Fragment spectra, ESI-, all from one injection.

{"spectrum": "S1", "precursor": 457.1706, "charge": "1-", "Mz": [57.9740, 98.0056, 125.0166, 126.0205, 169.0068, 217.0551, 228.0811, 251.0431], "abundance": [23, 173, 999, 22, 153, 14, 33, 10], "assignment": ["", "C4H4NS-", "C5H5N2S-", "", "C6H5N2O2S-", "", "", ""]}
Call: Tentative composition C18H29N6O4S2-. This ion alone may not settle the call. (p = 0.57). Eluted at 105 s. Energy setting: 30.

{"spectrum": "S2", "precursor": 242.1145, "charge": "1-", "Mz": [93.0443, 94.0474, 109.0393, 110.0234, 110.0427, 130.9822, 137.0344, 138.0383, 155.0451, 158.9774, 196.1085], "abundance": [999, 30, 542, 13, 17, 31, 417, 16, 33, 24, 37], "assignment": ["C5H5N2-", "", "C5H5N2O-", "", "", "", "C6H5N2O2-", "", "", "", ""]}
Call: Tentative composition C10H16N3O4-. This ion alone may not settle the call. (p = 0.59). Eluted at 109 s. Energy setting: 30.

{"spectrum": "S3", "precursor": 122.0234, "charge": "1-", "Mz": [66.0332, 67.0286, 94.0284, 94.9558, 94.9786, 95.0125, 122.0235], "abundance": [30, 6, 447, 11, 7, 58, 999], "assignment": ["C4H4N- (C2O2 lost)", "", "C5H4NO- (CO lost)", "", "", "C5H3O2- (HCN lost)", "C6H4NO2- (precursor)"]}
Call: Likely formula C6H5NO2 ([M-H]-, ion C6H4NO2-). (p = 0.89). Eluted at 105 s. Energy setting: 30.

{"spectrum": "S4", "precursor": 116.0703, "charge": "1-", "Mz": [71.0487, 73.0280, 98.0230, 99.9245, 116.0704], "abundance": [8, 28, 5, 9, 999], "assignment": ["C4H7O- (CH3NO lost)", "C3H5O2- (C2H5N lost)", "", "", "C5H10NO2- (precursor)"]}
Call: Likely formula C5H11NO2 ([M-H]-, ion C5H10NO2-). (p = 0.80). Eluted at 108 s. Energy setting: 30.

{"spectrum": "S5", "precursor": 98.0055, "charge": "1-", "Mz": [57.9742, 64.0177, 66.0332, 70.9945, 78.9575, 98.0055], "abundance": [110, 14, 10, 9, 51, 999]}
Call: Likely inorganic or metal-containing ion. (p = 0.65). Eluted at 105 s. Energy setting: 30.

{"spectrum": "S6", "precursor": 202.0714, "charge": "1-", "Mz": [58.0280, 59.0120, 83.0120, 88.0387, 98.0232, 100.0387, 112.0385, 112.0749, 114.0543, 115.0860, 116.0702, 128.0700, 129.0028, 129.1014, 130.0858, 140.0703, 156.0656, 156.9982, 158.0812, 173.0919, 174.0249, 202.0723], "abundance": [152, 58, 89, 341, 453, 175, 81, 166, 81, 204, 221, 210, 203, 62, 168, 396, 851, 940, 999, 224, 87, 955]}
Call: Precursor loses CO2 to 158.0812, CH2O2 to 156.0656, C2H2O3 to 128.0700, C3H2O3 to 116.0702. Fragments with one fitting formula: 116.0702 C5H10NO2-, 88.0387 C3H6NO2-, 59.0120 C2H3O2-, 58.0280 C2H4NO-. Formula: undetermined. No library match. Eluted at 110 s. Energy setting: 30.

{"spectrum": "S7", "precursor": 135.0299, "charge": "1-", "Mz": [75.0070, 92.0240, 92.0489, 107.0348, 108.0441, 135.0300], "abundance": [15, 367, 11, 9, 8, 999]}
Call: Tentative composition C4H7O5-. This ion alone may not settle the call. Eluted at 108 s. Energy setting: 30.

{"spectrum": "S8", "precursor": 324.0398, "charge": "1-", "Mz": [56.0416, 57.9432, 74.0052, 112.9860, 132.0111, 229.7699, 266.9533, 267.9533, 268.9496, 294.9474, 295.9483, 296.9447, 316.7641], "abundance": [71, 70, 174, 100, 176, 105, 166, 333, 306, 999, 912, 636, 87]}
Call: Likely inorganic or metal-containing ion. (p = 0.65). Eluted at 111 s. Energy setting: 30.

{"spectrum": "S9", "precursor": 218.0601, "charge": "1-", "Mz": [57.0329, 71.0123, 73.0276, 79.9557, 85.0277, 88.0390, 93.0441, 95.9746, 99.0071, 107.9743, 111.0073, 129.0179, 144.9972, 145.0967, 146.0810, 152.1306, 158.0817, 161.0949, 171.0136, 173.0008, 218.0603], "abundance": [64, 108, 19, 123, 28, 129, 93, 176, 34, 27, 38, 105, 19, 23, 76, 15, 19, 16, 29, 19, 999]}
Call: Precursor loses C2H7N to 173.0008. Tentative formulas, best first: C7H12N3O3S-, score 0.63. The first would be C7H13N3O3S as [M-H]-. If C7H12N3O3S-: fragment formulas: 173.0008 C5H5N2O3S-, 158.0817 C7H12NO3-, 146.0810 C6H12NO3-, 111.0073 C5H3O3-, 107.9743 CH2NO3S-, 99.0071 C4H3O3-, 93.0441 C5H5N2-, 88.0390 C3H6NO2-, 85.0277 C4H5O2-, 71.0123 C3H3O2-. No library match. Eluted at 107 s. Energy setting: 30.

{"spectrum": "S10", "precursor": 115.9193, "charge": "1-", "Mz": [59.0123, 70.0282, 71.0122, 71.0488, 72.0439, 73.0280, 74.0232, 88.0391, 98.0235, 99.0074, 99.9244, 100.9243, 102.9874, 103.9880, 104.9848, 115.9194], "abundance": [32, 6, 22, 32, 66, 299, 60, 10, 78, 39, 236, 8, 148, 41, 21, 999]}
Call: Formula: undetermined. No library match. Eluted at 106 s. Energy setting: 30.

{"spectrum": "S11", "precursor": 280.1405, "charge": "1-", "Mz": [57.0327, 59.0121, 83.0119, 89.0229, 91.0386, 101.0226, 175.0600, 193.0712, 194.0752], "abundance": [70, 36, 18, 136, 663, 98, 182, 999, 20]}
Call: Fragments with one fitting formula: 91.0386 C3H7O3-, 89.0229 C3H5O3-, 57.0327 C3H5O-. Formula: undetermined. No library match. Eluted at 107 s. Energy setting: 30.

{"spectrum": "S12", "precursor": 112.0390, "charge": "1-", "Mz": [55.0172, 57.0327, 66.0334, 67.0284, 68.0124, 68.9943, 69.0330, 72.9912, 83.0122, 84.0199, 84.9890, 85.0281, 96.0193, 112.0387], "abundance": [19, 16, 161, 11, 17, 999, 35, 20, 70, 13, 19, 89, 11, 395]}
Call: Tentative composition C5H6NO2-. This ion alone may not settle the call. Eluted at 109 s. Energy setting: 30.

{"spectrum": "S13", "precursor": 236.9949, "charge": "1-", "Mz": [57.9742, 72.9916, 89.0226, 98.0056, 124.0081, 125.0166, 125.9616, 126.0195, 126.9956, 141.0115, 154.9910, 155.9994, 162.9936, 164.9971, 165.9796, 168.0767, 169.0072, 190.9887, 191.9605, 192.9674, 192.9923, 208.9999], "abundance": [84, 61, 35, 372, 25, 999, 21, 31, 44, 50, 20, 12, 111, 46, 17, 30, 44, 34, 23, 22, 29, 397], "assignment": ["CNS-", "C2HO3-", "", "C4H4NS-", "", "C5H5N2S-", "", "", "C4H3N2OS-", "C5H5N2OS- (C2HNaO3 lost)", "", "", "C5H4N2NaOS- (C2H2O3 lost)", "", "", "", "C6H5N2O2S- (CHNaO2 lost)", "", "", "", "", "C6H6N2NaO3S- (CO lost)"]}
Call: Tentative composition C7H6N2NaO4S-. This ion alone may not settle the call. (p = 0.68). Eluted at 106 s. Energy setting: 30.

{"spectrum": "S14", "precursor": 173.0081, "charge": "1-", "Mz": [55.0173, 57.0328, 59.0121, 71.0123, 73.0277, 83.0124, 87.0073, 93.0443, 99.0073, 109.0391, 111.0074, 111.0800, 112.9867, 115.0022, 124.9869, 129.9952, 131.0814, 137.0344, 142.9974, 144.0005, 156.0767, 173.0097], "abundance": [18, 26, 25, 327, 25, 45, 18, 231, 169, 29, 30, 11, 381, 21, 75, 19, 815, 153, 999, 35, 40, 87], "assignment": ["", "", "", "C3H3O2-", "", "C4H3O2- (C2H2O4 lost)", "", "", "C4H3O3- (C2H2O3 lost)", "", "", "", "C4HO4- (C2H4O2 lost)", "", "", "", "", "", "C5H3O5- (CH2O lost)", "", "", ""]}
Call: Ion formula C6H5O6-; adduct and structure open. This scan alone may not settle the call. (p = 0.98). Eluted at 109 s. Energy setting: 30.

{"spectrum": "S15", "precursor": 165.0393, "charge": "1-", "Mz": [57.0331, 59.0123, 71.0124, 72.0074, 72.9916, 75.0073, 83.0127, 85.0281, 87.0071, 89.0230, 96.9680, 99.0077, 101.0228, 111.0076, 120.0437, 121.0279, 122.0598, 129.0181, 147.0287, 147.0438, 148.0473, 165.0397], "abundance": [26, 44, 23, 12, 35, 532, 10, 28, 16, 36, 21, 11, 21, 25, 12, 24, 11, 130, 172, 52, 7, 999], "assignment": ["C3H5O-", "C2H3O2-", "C3H3O2- (C2H6O4 lost)", "", "C2HO3- (C3H8O3 lost)", "C2H3O3- (C3H6O3 lost)", "", "C4H5O2- (CH4O4 lost)", "", "C3H5O3- (C2H4O3 lost)", "", "", "", "C5H3O3- (3 H2O lost)", "", "", "", "C5H5O4- (2 H2O lost)", "C5H7O5- (H2O lost)", "", "", "C5H9O6- (precursor)"]}
Call: [M-H]- of C5H10O6; a weak lead is Xylonic acid, O=C(O)C(O)C(O)C(O)CO or something close to it. (p = 0.51). Eluted at 107 s. Energy setting: 30.
Ranked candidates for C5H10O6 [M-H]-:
- Xylonic acid, O=C(O)C(O)C(O)C(O)CO, p=46%
- not listed, p=54%

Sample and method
Species: Mus musculus
MS platform: Thermo Q Exactive Orbitrap
Material: kidney
Strain: C57BL/6
Time: day 21 after surgery
Method: negative mode
Treatment: sham surgery
Project: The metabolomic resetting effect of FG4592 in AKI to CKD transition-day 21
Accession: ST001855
